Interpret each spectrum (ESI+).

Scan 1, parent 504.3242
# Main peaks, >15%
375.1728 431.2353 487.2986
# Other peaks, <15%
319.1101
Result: Best ion formula, uncertain: C29H47NO4P+. Estimated probability 0.59. Eluted at 367 s.
Annotated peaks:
- m/z 319.1101 C17H20O4P+
- m/z 375.1728 C21H28O4P+
- m/z 431.2353 C25H36O4P+ (C4H11N lost)
- m/z 487.2986 C29H44O4P+ (NH3 lost)
Ranked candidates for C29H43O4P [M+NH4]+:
- 47% CC(C)(C)c1cc2c(c(C(C)(C)C)c1)OP(=O)(O)Oc1c(cc(C(C)(C)C)cc1C(C)(C)C)C2
- 53% none of these

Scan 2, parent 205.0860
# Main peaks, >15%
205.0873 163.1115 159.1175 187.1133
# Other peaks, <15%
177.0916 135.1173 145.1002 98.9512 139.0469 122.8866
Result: Best ion formula, uncertain: C12H13O3+. This scan alone may not settle the call. Eluted at 371 s.

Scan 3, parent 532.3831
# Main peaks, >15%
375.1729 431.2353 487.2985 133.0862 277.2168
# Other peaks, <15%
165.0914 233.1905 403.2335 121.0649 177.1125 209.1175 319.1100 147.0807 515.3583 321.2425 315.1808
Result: Ion formula C28H54NO8+; adduct and structure open. This scan alone may not settle the call. Eluted at 357 s.

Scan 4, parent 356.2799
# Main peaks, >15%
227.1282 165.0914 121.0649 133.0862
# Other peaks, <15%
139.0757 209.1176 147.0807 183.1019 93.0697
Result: [M+NH4]+ of C20H34O4; a weak lead is CC(C)(C)CC(C)(C)c1ccc(OCCOCCOCCO)cc1 or something close to it. Class: Benzene and substituted derivatives. Estimated probability 0.52. Eluted at 377 s.
Annotated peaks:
- m/z 121.0649 C8H9O+
- m/z 139.0757 C8H11O2+
- m/z 147.0807 C10H11O+
- m/z 165.0914 C10H13O2+
- m/z 227.1282 C12H19O4+
Ranked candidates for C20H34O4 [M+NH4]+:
- 41% CC(C)(C)CC(C)(C)c1ccc(OCCOCCOCCO)cc1
- 6% CCCCCC(C)(C)c1ccc(OCCOCCOCCO)cc1
- 53% none of these

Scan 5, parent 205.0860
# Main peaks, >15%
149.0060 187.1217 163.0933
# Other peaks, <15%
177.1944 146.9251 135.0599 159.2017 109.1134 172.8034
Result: Best ion formula, uncertain: C12H13O3+. This scan alone may not settle the call. Much of the strong signal is not assigned to this ion. Eluted at 371 s.

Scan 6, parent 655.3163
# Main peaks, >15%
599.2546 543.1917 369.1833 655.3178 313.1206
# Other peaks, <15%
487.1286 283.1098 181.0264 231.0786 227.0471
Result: Precursor loses C4H8 to 599.2546. Formula candidates: C40H44N2NaO5+ (100% of fragment height). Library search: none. Eluted at 368 s.

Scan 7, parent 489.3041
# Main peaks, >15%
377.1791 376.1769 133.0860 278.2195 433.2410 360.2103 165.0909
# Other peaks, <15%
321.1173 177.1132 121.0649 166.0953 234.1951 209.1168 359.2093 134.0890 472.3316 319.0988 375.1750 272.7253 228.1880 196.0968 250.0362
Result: Best ion formula, uncertain: C29H44O4P+. What was isolated is the M+2 isotope of that ion. Eluted at 363 s.

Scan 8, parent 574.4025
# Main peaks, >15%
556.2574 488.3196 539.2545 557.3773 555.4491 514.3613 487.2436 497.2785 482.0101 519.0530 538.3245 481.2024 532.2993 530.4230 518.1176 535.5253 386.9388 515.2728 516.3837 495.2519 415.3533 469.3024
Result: Precursor loses NH3 to 557.3773. No confident formula. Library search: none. Eluted at 357 s.

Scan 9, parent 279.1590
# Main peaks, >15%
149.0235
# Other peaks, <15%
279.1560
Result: Likely formula C16H22O4 ([M+H]+, ion C16H23O4+). Class: Benzene and substituted derivatives. Estimated probability 0.80. Eluted at 351 s.
Annotated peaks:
- m/z 149.0235 C8H5O3+
Ranked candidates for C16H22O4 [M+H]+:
- 30% Dibutyl phthalate, CCCCOC(=O)c1ccccc1C(=O)OCCCC
- 5% Diisobutyl phthalate, CC(C)COC(=O)c1ccccc1C(=O)OCC(C)C
- 5% Octyl hydrogen phthalate, CCCCCCCCOC(=O)c1ccccc1C(=O)O
- 60% none of these

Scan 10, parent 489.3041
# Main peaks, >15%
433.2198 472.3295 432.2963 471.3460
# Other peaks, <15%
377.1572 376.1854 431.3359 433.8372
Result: Best ion formula, uncertain: C29H44O4P+. What was isolated is the M+2 isotope of that ion. Eluted at 364 s.

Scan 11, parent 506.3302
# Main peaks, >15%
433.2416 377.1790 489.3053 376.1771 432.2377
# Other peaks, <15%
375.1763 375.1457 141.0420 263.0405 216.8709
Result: Best ion formula, uncertain: C29H47NO4P+. What was isolated is the M+2 isotope of that ion. Estimated probability 0.61. Eluted at 361 s.

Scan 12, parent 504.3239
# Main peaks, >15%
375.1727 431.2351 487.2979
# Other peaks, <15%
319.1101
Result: Best ion formula, uncertain: C29H47NO4P+. Estimated probability 0.59. Eluted at 350 s.
Annotated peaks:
- m/z 319.1101 C17H20O4P+
- m/z 375.1727 C21H28O4P+
- m/z 431.2351 C25H36O4P+ (C4H11N lost)
- m/z 487.2979 C29H44O4P+ (NH3 lost)
Ranked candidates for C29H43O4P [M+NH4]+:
- 47% CC(C)(C)c1cc2c(c(C(C)(C)C)c1)OP(=O)(O)Oc1c(cc(C(C)(C)C)cc1C(C)(C)C)C2
- 53% none of these

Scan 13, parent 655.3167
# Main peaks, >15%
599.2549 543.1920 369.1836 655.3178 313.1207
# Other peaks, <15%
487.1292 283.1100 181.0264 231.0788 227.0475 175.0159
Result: Precursor loses C4H8 to 599.2549. Formula candidates: C40H44N2NaO5+ (100% of fragment height). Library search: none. Eluted at 353 s.

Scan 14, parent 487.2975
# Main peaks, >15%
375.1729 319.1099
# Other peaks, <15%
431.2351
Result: [M+H]+ of C29H43O4P; best candidate, uncertain: CC(C)(C)c1cc2c(c(C(C)(C)C)c1)OP(=O)(O)Oc1c(cc(C(C)(C)C)cc1C(C)(C)C)C2. Class: Organic phosphoric acids and derivatives. Estimated probability 0.54. Eluted at 366 s.
Annotated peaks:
- m/z 319.1099 C17H20O4P+
- m/z 375.1729 C21H28O4P+
- m/z 431.2351 C25H36O4P+ (C4H8 lost)
Ranked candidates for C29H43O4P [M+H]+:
- 54% CC(C)(C)c1cc2c(c(C(C)(C)C)c1)OP(=O)(O)Oc1c(cc(C(C)(C)C)cc1C(C)(C)C)C2
- 4% CC(C)(C)c1ccc2c(C(C)(C)C)c1Cc1c(C(C)(C)C)ccc(c1C(C)(C)C)OP(=O)(O)O2
- 4% COP1(=O)Oc2c(cc(C(C)(C)C)cc2C(C)(C)C)-c2cc(C(C)(C)C)cc(C(C)(C)C)c2O1
- 4% CC(C)(C)c1cc2c(c(C(C)(C)C)c1)Cc1c(cc(C(C)(C)C)cc1C(C)(C)C)OP(=O)(O)O2
- 34% none of these

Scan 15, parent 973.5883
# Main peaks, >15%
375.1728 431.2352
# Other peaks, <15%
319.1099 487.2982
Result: Best ion formula, uncertain: C58H87O8P2+. Estimated probability 0.83. Eluted at 361 s.
Ranked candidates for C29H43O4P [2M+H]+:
- 30% CC(C)(C)c1cc2c(c(C(C)(C)C)c1)OP(=O)(O)Oc1c(cc(C(C)(C)C)cc1C(C)(C)C)C2
- 70% none of these

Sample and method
Organism: Homo sapiens
Instrument: LTQ Velos ETD
Material: cerebrospinal fluid
Clinical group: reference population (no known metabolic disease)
Method: lipidomics LC-MS/MS positive mode
Dataset: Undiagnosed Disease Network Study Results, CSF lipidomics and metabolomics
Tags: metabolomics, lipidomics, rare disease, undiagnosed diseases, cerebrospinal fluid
